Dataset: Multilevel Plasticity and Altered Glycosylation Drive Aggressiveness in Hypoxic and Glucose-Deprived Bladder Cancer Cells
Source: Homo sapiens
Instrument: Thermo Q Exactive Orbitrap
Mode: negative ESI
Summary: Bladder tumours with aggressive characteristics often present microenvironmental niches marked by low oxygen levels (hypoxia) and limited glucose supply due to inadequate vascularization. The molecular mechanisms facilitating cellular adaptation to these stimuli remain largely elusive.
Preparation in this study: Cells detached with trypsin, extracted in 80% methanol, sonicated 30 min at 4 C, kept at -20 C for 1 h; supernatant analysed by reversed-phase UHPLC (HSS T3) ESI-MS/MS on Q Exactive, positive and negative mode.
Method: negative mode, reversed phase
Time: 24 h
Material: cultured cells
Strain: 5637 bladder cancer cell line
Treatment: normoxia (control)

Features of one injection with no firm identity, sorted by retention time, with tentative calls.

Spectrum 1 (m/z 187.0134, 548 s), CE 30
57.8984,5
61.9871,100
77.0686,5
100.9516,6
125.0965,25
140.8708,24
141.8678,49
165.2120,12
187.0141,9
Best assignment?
Reads as inorganic or metal-containing ion. Estimated probability 0.80. The spectrum may be mixed.

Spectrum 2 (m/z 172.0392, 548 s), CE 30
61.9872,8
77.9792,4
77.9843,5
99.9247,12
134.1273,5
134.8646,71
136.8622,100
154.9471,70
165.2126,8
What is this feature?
Reads as inorganic or metal-containing ion. Estimated probability 0.80. The spectrum may be mixed.

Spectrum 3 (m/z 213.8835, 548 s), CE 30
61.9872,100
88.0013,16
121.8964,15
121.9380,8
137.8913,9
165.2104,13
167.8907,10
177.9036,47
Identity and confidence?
Reads as inorganic or metal-containing ion. Estimated probability 0.80.

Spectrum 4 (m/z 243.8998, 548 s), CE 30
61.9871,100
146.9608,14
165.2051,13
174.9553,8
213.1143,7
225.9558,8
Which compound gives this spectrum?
Reads as inorganic or metal-containing ion. Estimated probability 0.65.

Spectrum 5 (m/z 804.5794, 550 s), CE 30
78.0513,4
78.9579,7
98.0136,3
144.9566,4
255.2342,68 = C16H31O2-
281.2495,100 = C18H33O2-
282.2550,5
466.4667,5 = C30H60NO2-
479.0385,4
654.9834,5
660.8544,5
Identity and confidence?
Likely the lipid PC 34:1 (C42H82NO8P, [M+HCOO]-). Estimated probability 0.89.

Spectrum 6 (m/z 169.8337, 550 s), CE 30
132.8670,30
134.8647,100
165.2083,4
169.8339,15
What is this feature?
Reads as inorganic or metal-containing ion. Estimated probability 0.80.

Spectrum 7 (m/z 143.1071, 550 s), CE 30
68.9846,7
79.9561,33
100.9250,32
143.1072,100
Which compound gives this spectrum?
Reads as inorganic or metal-containing ion. A better scan would help confirm this. Estimated probability 0.78.

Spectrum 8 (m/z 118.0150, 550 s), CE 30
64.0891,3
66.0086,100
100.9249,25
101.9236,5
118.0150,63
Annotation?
Composition C3H4NO4-; not identified further. A better scan would help confirm this. The spectrum may be mixed.

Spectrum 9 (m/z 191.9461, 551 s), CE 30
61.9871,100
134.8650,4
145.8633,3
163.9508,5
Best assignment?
Reads as inorganic or metal-containing ion. Estimated probability 0.80.

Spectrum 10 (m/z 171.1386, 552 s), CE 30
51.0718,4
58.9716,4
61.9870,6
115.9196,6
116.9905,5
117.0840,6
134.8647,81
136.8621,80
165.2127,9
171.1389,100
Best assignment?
Reads as inorganic or metal-containing ion. Estimated probability 0.80. The spectrum may be mixed.

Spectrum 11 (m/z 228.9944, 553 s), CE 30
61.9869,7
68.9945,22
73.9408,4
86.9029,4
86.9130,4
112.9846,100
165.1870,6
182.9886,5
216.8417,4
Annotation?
Composition C4H3F6O4-; not identified further. A better scan would help confirm this.

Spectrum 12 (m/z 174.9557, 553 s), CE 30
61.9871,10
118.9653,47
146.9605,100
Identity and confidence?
Reads as inorganic or metal-containing ion. Estimated probability 0.80.

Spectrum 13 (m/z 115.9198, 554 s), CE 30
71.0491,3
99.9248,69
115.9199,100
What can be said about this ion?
Reads as inorganic or metal-containing ion. Estimated probability 0.80.

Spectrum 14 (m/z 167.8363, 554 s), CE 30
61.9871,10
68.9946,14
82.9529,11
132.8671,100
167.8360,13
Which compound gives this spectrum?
Reads as inorganic or metal-containing ion. Estimated probability 0.80.

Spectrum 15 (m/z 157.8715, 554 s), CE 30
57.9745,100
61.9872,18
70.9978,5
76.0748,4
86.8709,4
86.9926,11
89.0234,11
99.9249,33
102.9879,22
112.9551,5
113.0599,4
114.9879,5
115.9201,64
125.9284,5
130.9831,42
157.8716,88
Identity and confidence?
Reads as inorganic or metal-containing ion. Estimated probability 0.80. The spectrum may be mixed.

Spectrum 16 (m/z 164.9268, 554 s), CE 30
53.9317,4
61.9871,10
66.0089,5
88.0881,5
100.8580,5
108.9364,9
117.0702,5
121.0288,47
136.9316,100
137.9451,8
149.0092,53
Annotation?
Reads as inorganic or metal-containing ion. A better scan would help confirm this. Estimated probability 0.78.

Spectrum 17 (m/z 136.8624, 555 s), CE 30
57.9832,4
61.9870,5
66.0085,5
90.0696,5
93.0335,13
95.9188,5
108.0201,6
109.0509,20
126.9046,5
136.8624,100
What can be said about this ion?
Formula: undetermined. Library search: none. The spectrum may be mixed.

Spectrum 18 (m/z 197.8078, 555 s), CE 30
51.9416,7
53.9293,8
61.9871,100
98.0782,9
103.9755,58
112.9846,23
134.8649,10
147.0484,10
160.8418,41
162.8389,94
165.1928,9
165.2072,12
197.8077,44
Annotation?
Reads as inorganic or metal-containing ion. Estimated probability 0.80.

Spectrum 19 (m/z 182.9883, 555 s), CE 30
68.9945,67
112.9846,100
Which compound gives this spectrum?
Composition C3HF6O2-; not identified further. A better scan would help confirm this.
